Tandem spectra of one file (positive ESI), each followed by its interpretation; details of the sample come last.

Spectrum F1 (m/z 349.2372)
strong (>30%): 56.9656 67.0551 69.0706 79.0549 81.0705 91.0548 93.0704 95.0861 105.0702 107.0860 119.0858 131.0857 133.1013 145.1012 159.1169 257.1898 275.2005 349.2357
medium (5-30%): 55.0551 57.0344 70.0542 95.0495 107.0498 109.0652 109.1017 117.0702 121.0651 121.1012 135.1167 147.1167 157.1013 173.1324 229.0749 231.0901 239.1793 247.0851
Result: Ranked ion formulas (unconfirmed): C21H33O4+, score 0.82. The first would be C21H32O4 as [M+H]+. Assuming C21H33O4+: assigned ions: 275.2005 C18H27O2+, 257.1898 C18H25O+, 239.1793 C18H23+, 173.1324 C13H17+, 159.1169 C12H15+, 157.1013 C12H13+, 147.1167 C11H15+, 145.1012 C11H13+, 135.1167 C10H15+, 133.1013 C10H13+, 131.0857 C10H11+, 121.1012 C9H13+, 121.0651 C8H9O+, 119.0858 C9H11+, 117.0702 C9H9+, 109.1017 C8H13+, 109.0652 C7H9O+, 107.0860 C8H11+, 107.0498 C7H7O+, 105.0702 C8H9+, 95.0861 C7H11+, 95.0495 C6H7O+, 93.0704 C7H9+, 91.0548 C7H7+, 81.0705 C6H9+, 79.0549 C6H7+, 69.0706 C5H9+, 67.0551 C5H7+, 57.0344 C3H5O+, 55.0551 C4H7+. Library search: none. Energy setting: 27.5.

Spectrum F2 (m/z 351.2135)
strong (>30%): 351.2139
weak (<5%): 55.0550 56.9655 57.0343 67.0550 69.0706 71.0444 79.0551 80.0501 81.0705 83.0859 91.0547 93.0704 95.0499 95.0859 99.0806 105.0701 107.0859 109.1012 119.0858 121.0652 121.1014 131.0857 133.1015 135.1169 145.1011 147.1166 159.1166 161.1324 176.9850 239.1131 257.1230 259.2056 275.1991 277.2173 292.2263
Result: Fragments with one fitting formula: 161.1324 C12H17+, 145.1011 C11H13+, 135.1169 C10H15+, 133.1015 C10H13+, 131.0857 C10H11+, 121.1014 C9H13+, 121.0652 C8H9O+, 119.0858 C9H11+, 109.1012 C8H13+, 107.0859 C8H11+, 105.0701 C8H9+, 99.0806 C6H11O+, 95.0859 C7H11+, 95.0499 C6H7O+, 93.0704 C7H9+, 91.0547 C7H7+, 83.0859 C6H11+, 81.0705 C6H9+, 80.0501 C5H6N+. Commonly read as 91.0547 (benzyl or tropylium), though other structures fit. No confident formula. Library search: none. Energy setting: 27.5.

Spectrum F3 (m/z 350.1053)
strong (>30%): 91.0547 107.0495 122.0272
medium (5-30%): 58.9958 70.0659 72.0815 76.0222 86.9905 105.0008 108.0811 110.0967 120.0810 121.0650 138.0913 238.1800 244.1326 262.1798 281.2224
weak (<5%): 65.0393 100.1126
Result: Ranked ion formulas (unconfirmed): C17H20NO5S+, score 0.78. The first would be C17H19NO5S as [M+H]+. Assuming C17H20NO5S+: main product ions: 138.0913 C8H12NO+, 122.0272 C3H8NO2S+, 121.0650 C8H9O+, 120.0810 C8H10N+, 110.0967 C7H12N+, 108.0811 C7H10N+, 107.0495 C7H7O+, 105.0008 C3H5O2S+, 100.1126 C6H14N+, 91.0547 C7H7+, 86.9905 C3H3OS+, 76.0222 C2H6NS+, 72.0815 C4H10N+, 70.0659 C4H8N+, 65.0393 C5H5+, 58.9958 C2H3S+. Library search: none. Energy setting: 27.5.

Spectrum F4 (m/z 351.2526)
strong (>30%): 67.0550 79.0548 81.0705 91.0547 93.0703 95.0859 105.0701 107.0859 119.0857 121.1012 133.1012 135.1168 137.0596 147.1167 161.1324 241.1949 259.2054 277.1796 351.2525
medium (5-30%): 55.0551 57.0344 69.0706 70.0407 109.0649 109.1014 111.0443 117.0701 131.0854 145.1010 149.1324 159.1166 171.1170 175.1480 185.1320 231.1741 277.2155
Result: A weak lead: MG 18:4, C21H34O4, [M+H]+. Confidence 0.52. Energy setting: 27.5.
Annotated peaks: m/z 351.2525 precursor; m/z 259.2054 C18H27O+ loss of C3H8O3; m/z 241.1949 C18H25+; m/z 231.1741 C16H23O+; m/z 175.1480 C13H19+; m/z 171.1170 C13H15+; m/z 161.1324 C12H17+; m/z 159.1166 C12H15+; m/z 149.1324 C11H17+; m/z 147.1167 C11H15+; m/z 145.1010 C11H13+; m/z 137.0596 C8H9O2+; m/z 135.1168 C10H15+; m/z 133.1012 C10H13+; m/z 131.0854 C10H11+; m/z 121.1012 C9H13+; m/z 119.0857 C9H11+; m/z 117.0701 C9H9+; m/z 111.0443 C6H7O2+; m/z 109.1014 C8H13+; m/z 109.0649 C7H9O+; m/z 107.0859 C8H11+; m/z 105.0701 C8H9+; m/z 95.0859 C7H11+; m/z 93.0703 C7H9+; m/z 91.0547 C7H7+; m/z 81.0705 C6H9+; m/z 79.0548 C6H7+; m/z 69.0706 C5H9+; m/z 67.0550 C5H7+; m/z 57.0344 C3H5O+; m/z 55.0551 C4H7+

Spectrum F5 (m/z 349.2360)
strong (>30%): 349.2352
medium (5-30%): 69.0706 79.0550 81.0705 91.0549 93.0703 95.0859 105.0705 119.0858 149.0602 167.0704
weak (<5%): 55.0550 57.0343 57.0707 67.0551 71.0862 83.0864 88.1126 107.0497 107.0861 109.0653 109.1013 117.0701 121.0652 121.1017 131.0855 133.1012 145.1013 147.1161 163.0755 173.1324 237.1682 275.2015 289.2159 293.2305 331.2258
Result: Neutral losses: H2O to 331.2258, C2H4O2 to 289.2159. Fragments with one fitting formula: 173.1324 C13H17+, 145.1013 C11H13+, 133.1012 C10H13+, 131.0855 C10H11+, 121.1017 C9H13+, 121.0652 C8H9O+, 119.0858 C9H11+, 117.0701 C9H9+, 109.1013 C8H13+, 109.0653 C7H9O+, 107.0861 C8H11+, 107.0497 C7H7O+, 105.0705 C8H9+, 95.0859 C7H11+, 93.0703 C7H9+, 91.0549 C7H7+, 88.1126 C5H14N+, 81.0705 C6H9+, 71.0862 C5H11+, 69.0706 C5H9+. Commonly read as 91.0549 (benzyl or tropylium), though other structures fit. No confident formula. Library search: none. Energy setting: 27.5.

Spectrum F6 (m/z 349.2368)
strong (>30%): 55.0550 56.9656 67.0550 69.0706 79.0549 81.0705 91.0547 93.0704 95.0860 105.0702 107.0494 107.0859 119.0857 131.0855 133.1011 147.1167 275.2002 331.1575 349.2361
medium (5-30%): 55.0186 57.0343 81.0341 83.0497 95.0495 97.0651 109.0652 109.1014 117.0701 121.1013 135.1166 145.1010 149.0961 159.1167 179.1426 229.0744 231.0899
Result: Fragments with one fitting formula: 149.0961 C10H13O+, 147.1167 C11H15+, 133.1011 C10H13+, 131.0855 C10H11+, 121.1013 C9H13+, 119.0857 C9H11+, 117.0701 C9H9+, 109.1014 C8H13+, 109.0652 C7H9O+, 107.0859 C8H11+, 107.0494 C7H7O+, 105.0702 C8H9+, 97.0651 C6H9O+, 95.0860 C7H11+, 95.0495 C6H7O+, 93.0704 C7H9+, 91.0547 C7H7+, 83.0497 C5H7O+, 81.0705 C6H9+, 81.0341 C5H5O+, 79.0549 C6H7+, 69.0706 C5H9+. Commonly read as 91.0547 (benzyl or tropylium), though other structures fit. No confident formula. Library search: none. Energy setting: 27.5.

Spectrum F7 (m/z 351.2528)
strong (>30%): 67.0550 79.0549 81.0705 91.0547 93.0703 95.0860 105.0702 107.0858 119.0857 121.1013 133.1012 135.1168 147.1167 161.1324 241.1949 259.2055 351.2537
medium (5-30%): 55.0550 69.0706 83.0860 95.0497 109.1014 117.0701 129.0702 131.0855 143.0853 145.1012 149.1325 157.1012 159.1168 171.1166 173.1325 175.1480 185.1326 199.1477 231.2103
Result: A weak lead: MG 18:4, C21H34O4, [M+H]+. Confidence 0.69. Energy setting: 27.5.
Annotated peaks: m/z 351.2537 precursor; m/z 259.2055 C18H27O+ loss of C3H8O3; m/z 241.1949 C18H25+; m/z 185.1326 C14H17+; m/z 175.1480 C13H19+; m/z 173.1325 C13H17+; m/z 171.1166 C13H15+; m/z 161.1324 C12H17+; m/z 159.1168 C12H15+; m/z 157.1012 C12H13+; m/z 149.1325 C11H17+; m/z 147.1167 C11H15+; m/z 145.1012 C11H13+; m/z 143.0853 C11H11+; m/z 135.1168 C10H15+; m/z 133.1012 C10H13+; m/z 131.0855 C10H11+; m/z 129.0702 C10H9+; m/z 121.1013 C9H13+; m/z 119.0857 C9H11+; m/z 117.0701 C9H9+; m/z 109.1014 C8H13+; m/z 107.0858 C8H11+; m/z 105.0702 C8H9+; m/z 95.0860 C7H11+; m/z 95.0497 C6H7O+; m/z 93.0703 C7H9+; m/z 91.0547 C7H7+; m/z 83.0860 C6H11+; m/z 81.0705 C6H9+; m/z 79.0549 C6H7+; m/z 69.0706 C5H9+; m/z 67.0550 C5H7+; m/z 55.0550 C4H7+

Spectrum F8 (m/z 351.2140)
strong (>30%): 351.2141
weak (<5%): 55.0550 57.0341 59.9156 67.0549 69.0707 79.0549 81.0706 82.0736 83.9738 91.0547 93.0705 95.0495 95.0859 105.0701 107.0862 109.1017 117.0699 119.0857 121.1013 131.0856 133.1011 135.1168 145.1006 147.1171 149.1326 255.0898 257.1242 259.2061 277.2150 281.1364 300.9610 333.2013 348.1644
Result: Tentative composition C18H32NaO5+. Confidence 0.61. Energy setting: 27.5.
Annotated peaks: m/z 351.2141 precursor; m/z 281.1364 C13H22NaO5+ loss of C5H10; m/z 277.2150 C16H30NaO2+ loss of C2H2O3; m/z 259.2061 C18H27O+ loss of H5NaO4; m/z 149.1326 C11H17+; m/z 147.1171 C11H15+; m/z 135.1168 C10H15+; m/z 133.1011 C10H13+; m/z 131.0856 C10H11+; m/z 121.1013 C9H13+; m/z 119.0857 C9H11+; m/z 117.0699 C9H9+; m/z 109.1017 C8H13+; m/z 107.0862 C8H11+; m/z 105.0701 C8H9+; m/z 95.0859 C7H11+; m/z 95.0495 C6H7O+; m/z 93.0705 C7H9+; m/z 91.0547 C7H7+; m/z 81.0706 C6H9+; m/z 79.0549 C6H7+; m/z 69.0707 C5H9+; m/z 67.0549 C5H7+; m/z 57.0341 C3H5O+; m/z 55.0550 C4H7+

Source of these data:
Source given for the study: Cucurbita moschata
Instrument: Q Exactive
Study: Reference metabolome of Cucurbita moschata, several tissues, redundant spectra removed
